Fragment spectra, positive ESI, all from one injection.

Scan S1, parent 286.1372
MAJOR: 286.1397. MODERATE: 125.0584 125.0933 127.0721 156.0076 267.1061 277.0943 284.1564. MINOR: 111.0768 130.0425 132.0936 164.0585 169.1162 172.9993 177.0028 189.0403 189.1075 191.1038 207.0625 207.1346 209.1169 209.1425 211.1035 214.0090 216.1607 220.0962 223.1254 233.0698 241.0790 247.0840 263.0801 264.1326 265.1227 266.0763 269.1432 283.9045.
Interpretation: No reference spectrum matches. Formula: undetermined. Precursor loses C2H7N to 241.0790, C2H5NO2 to 211.1035. Eluted at 150 s.

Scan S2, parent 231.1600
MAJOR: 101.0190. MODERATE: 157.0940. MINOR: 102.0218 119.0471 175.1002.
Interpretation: Composition C12H23O4+; not identified further. This scan alone may not settle the call. Much of the strong signal is not assigned to this ion. Eluted at 262 s.

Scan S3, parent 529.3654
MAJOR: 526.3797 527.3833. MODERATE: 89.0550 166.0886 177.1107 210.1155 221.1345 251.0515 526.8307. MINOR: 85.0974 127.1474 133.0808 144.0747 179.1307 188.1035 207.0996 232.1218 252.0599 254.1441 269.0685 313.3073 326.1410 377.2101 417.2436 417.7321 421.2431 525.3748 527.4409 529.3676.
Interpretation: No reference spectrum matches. Formula: undetermined. By mass alone: 144.0747 C5H10N3O2+, 127.1474 C9H19+. Eluted at 332 s.

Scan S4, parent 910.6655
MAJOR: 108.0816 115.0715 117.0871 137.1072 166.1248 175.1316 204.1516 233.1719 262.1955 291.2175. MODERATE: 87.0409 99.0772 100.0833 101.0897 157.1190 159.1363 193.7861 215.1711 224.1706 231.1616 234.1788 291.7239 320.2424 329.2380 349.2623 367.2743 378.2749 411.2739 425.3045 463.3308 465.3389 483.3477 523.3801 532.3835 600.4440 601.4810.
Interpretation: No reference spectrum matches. Formula: undetermined. By mass alone: 137.1072 C8H13N2+, 108.0816 C7H10N+. Eluted at 434 s.

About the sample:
Sample origin: Homo sapiens
Mass spectrometer: maXis
Study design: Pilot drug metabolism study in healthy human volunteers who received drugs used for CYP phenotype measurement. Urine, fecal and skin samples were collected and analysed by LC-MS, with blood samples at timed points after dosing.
Material: skin
Clinical group: healthy
Project: DrugMetabolism
